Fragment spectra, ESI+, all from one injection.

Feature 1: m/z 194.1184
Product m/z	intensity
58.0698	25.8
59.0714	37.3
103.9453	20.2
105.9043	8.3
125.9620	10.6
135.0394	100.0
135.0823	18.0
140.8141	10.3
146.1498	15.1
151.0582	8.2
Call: Composition C11H16NO2+; not identified further. A better scan would help confirm this. Some main peaks are unassigned, so the spectrum may be mixed. Retention time: 0.2 min.

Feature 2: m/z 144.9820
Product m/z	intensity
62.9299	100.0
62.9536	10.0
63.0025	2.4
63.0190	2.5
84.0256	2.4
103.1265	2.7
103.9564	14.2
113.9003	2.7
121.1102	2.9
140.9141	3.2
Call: Likely inorganic or metal-containing ion. A better scan would help confirm this. (p = 0.76). Retention time: 0.2 min.

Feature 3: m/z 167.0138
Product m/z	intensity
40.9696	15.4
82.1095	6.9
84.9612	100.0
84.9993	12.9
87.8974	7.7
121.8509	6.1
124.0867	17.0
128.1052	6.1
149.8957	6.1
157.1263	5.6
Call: Likely inorganic or metal-containing ion. A better scan would help confirm this. (p = 0.60). Retention time: 0.3 min.

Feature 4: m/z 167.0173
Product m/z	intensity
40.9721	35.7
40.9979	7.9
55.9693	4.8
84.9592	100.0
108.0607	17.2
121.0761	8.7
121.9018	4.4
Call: Likely inorganic or metal-containing ion. (p = 0.80). Retention time: 0.3 min.

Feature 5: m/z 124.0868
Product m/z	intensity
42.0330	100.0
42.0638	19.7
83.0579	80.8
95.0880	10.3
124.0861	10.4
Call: Composition C6H10N3+; not identified further. Some main peaks are unassigned, so the spectrum may be mixed. Retention time: 0.4 min.

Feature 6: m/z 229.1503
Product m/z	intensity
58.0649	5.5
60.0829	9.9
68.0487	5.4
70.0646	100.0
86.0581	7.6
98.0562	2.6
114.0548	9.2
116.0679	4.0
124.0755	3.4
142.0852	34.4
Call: By mass alone: 58.0649 C3H8N+. Formula: undetermined. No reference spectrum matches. Retention time: 0.5 min.

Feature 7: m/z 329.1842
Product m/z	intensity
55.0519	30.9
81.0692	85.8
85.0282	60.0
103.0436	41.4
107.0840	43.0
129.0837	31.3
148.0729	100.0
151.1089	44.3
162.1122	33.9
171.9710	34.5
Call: By mass alone: 85.0282 C4H5O2+, 81.0692 C6H9+. Formula: undetermined. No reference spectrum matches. Retention time: 0.6 min.

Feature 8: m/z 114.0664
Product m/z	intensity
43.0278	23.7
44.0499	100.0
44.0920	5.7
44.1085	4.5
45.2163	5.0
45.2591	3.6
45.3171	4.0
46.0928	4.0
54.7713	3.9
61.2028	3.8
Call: Composition C4H8N3O+; not identified further. May be an in-source fragment. (p = 1.00). Retention time: 0.7 min.
Peaks: m/z 44.0499 C2H6N+ loss of C2H2N2O

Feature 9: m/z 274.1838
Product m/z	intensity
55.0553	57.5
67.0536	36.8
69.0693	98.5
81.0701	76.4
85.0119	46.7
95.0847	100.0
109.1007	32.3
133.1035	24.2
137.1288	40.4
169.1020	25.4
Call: By mass alone: 109.1007 C8H13+, 81.0701 C6H9+, 69.0693 C5H9+, 67.0536 C5H7+, 55.0553 C4H7+. Ranked ion formulas (unconfirmed): C14H28NO2S+, score 0.26. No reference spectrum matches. Retention time: 0.7 min.

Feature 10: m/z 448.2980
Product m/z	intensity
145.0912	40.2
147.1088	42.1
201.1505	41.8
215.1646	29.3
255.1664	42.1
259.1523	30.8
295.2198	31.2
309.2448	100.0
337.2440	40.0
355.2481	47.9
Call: Formula: undetermined. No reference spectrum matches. Retention time: 0.7 min.

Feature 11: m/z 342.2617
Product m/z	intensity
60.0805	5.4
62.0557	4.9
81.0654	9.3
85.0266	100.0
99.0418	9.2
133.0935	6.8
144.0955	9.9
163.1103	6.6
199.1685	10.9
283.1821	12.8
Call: Composition C19H36NO4+; not identified further. Some main peaks are unassigned, so the spectrum may be mixed. Retention time: 0.8 min.

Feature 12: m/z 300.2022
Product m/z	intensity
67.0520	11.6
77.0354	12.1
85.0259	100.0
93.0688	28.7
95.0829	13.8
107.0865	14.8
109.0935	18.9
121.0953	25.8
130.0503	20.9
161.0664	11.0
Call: By mass alone: 121.0953 C4H13N2O2+. Formula: undetermined. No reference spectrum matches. Retention time: 0.8 min.

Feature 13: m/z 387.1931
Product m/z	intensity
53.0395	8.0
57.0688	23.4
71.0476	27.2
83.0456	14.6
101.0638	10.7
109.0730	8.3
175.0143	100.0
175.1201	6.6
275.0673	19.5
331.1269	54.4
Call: Ion formula probably C21H27N2O5+. (p = 0.75). Retention time: 0.9 min.
Peaks: m/z 331.1269 C17H19N2O5+ loss of C4H8; m/z 275.0673 C13H11N2O5+ loss of C8H16; m/z 71.0476 C4H7O+; m/z 57.0688 C4H9+; m/z 53.0395 C4H5+

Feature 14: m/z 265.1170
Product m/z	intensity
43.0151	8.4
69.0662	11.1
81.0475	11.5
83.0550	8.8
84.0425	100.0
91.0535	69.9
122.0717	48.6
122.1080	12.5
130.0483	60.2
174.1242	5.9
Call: Composition C13H17N2O4+; not identified further. Likely class: Carboxylic acids and derivatives. A better scan would help confirm this. (p = 0.94). Retention time: 0.9 min.
Peaks: m/z 130.0483 C5H8NO3+ loss of C8H9NO; m/z 91.0535 C7H7+ loss of C6H10N2O4

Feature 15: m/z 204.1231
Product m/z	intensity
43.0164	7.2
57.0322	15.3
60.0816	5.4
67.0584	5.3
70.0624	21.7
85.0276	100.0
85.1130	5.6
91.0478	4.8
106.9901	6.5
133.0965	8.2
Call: Composition C9H18NO4+; not identified further. A better scan would help confirm this. (p = 0.97). Retention time: 0.9 min.
Peaks: m/z 85.0276 C4H5O2+ loss of C5H13NO2; m/z 60.0816 C3H10N+ loss of C6H8O4; m/z 57.0322 C3H5O+ loss of C6H13NO3; m/z 43.0164 C2H3O+ loss of C7H15NO3

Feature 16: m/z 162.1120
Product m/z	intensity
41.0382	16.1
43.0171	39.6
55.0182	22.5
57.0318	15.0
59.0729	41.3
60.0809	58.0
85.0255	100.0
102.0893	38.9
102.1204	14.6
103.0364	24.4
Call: Ion formula probably C7H16NO3+. This spectrum alone may not be enough to confirm it. Some main peaks are unassigned, so the spectrum may be mixed. Retention time: 0.9 min.

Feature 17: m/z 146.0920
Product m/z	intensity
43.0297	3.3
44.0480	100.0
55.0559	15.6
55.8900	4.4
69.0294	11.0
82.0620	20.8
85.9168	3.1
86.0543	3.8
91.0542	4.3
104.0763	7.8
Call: Ion C5H12N3O2+, likely [M+H]+ of C5H11N3O2; structure open. (p = 0.70). Retention time: 1.0 min.
Peaks: m/z 44.0480 C2H6N+ loss of C3H6N2O2

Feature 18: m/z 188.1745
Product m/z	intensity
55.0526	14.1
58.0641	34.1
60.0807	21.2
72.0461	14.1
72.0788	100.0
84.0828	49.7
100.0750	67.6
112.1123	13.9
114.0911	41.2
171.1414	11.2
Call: Composition C9H22N3O+; not identified further. A better scan would help confirm this. Some main peaks are unassigned, so the spectrum may be mixed. Retention time: 1.0 min.

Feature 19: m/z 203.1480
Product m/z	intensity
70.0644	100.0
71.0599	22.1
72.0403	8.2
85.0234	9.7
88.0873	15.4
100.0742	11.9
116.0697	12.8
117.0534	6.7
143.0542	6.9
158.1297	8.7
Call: By mass alone: 116.0697 C5H10NO2+, 71.0599 C3H7N2+, 70.0644 C4H8N+. Formula: undetermined. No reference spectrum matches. Retention time: 1.0 min.

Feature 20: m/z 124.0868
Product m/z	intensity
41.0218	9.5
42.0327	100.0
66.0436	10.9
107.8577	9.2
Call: Tentatively 3,3'-Iminobispropanenitrile, N#CCCNCCC#N or a related isomer (C6H9N3, [M+H]+). Likely class: Organonitrogen compounds. (p = 0.62). Retention time: 1.0 min.
Peaks: m/z 42.0327 C2H4N+ loss of C4H6N2
Candidates for C6H9N3 [M+H]+, with the chance of each: 3,3'-Iminobispropanenitrile, N#CCCNCCC#N 48%; not listed 52%

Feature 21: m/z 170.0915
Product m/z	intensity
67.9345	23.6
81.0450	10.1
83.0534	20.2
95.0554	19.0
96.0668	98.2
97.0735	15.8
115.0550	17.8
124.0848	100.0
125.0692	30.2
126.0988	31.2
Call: Losses from the precursor: CH3NO to 125.0692, CH2O2 to 124.0848. By mass alone: 81.0450 C4H5N2+. Formula: undetermined. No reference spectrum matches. Retention time: 1.0 min.

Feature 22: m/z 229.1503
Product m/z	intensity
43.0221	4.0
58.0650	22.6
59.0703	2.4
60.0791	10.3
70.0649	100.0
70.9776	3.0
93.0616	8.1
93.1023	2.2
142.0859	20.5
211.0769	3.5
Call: By mass alone: 58.0650 C3H8N+. Formula: undetermined. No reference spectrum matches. Retention time: 1.0 min.

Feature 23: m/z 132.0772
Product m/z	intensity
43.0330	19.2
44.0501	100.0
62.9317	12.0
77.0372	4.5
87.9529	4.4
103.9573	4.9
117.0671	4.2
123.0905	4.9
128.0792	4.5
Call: Ion formula probably C4H10N3O2+. This ion alone may not settle the call. (p = 0.63). Retention time: 1.1 min.
Peaks: m/z 44.0501 C2H6N+ loss of C2H4N2O2

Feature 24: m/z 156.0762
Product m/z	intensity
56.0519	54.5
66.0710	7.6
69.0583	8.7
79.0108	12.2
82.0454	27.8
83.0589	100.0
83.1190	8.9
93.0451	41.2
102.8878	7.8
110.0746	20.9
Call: Tentatively histidine, NC(Cc1c[nH]cn1)C(=O)O (C6H9N3O2, [M+H]+). Likely class: Carboxylic acids and derivatives. (p = 0.68). Retention time: 1.1 min.
Peaks: m/z 93.0451 C5H5N2+ loss of CH5NO2; m/z 83.0589 C4H7N2+ loss of C2H3NO2
Candidates for C6H9N3O2 [M+H]+, with the chance of each: histidine, NC(Cc1c[nH]cn1)C(=O)O 68%; not listed 32%

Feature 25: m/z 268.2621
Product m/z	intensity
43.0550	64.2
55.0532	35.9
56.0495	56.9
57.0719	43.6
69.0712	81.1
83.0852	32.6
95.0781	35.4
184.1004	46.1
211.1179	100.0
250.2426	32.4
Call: By mass alone: 83.0852 C6H11+, 56.0495 C3H6N+, 55.0532 C4H7+, 43.0550 C3H7+. Formula: undetermined. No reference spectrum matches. Retention time: 1.1 min.

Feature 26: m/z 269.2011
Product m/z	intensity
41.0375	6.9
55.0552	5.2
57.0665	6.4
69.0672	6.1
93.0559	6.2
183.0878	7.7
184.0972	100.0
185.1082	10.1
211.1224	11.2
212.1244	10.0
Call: Composition C18H25N2+; not identified further. A better scan would help confirm this. Some main peaks are unassigned, so the spectrum may be mixed. Retention time: 1.1 min.

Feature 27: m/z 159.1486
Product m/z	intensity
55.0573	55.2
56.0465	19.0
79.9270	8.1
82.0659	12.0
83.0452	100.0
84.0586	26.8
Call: Ion formula probably C8H19N2O+. Some main peaks are unassigned, so the spectrum may be mixed. Retention time: 1.2 min.

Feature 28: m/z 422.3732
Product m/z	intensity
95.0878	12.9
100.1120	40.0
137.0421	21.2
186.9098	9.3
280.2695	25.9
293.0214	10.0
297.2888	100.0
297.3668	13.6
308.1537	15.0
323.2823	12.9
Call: Ion C25H48N3O2+, likely [M+H]+ of C25H47N3O2; structure open. A better scan would help confirm this. (p = 0.91). Retention time: 1.2 min.
Peaks: m/z 297.2888 C18H37N2O+ loss of C7H11NO; m/z 100.1120 C6H14N+
Candidates for C25H47N3O2 [M+H]+, with the chance of each: O=C(CCCCCCCCCCCNC(=O)NC1CCCCC1)NC1CCCCC1 (in silico) 20%; not listed 80%

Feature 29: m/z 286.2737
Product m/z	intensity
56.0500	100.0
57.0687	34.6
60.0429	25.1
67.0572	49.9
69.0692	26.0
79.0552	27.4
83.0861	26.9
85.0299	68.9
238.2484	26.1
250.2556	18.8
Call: Ion C17H36NO2+, likely [M+H]+ of C17H35NO2; structure open. (p = 0.81). Retention time: 1.3 min.
Peaks: m/z 83.0861 C6H11+; m/z 79.0552 C6H7+; m/z 69.0692 C5H9+; m/z 60.0429 C2H6NO+; m/z 57.0687 C4H9+; m/z 56.0500 C3H6N+

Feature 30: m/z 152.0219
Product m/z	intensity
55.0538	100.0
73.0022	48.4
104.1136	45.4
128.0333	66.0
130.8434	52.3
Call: Ion formula probably C4H7KN3O+. This ion alone may not settle the call. Some main peaks are unassigned, so the spectrum may be mixed. Retention time: 1.3 min.

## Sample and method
Preparation in this study: Urine frozen at -80 C; analysed by Q-TOF LC-MS/MS in positive mode; pooled group samples injected at two volumes.
Run type: pooled QC
Method: Q-TOF LC-MS/MS positive mode
Project: Metabolomics Workbench ST000329 - GNPS - Minimal change disease and focal segmental sclerosis in urine
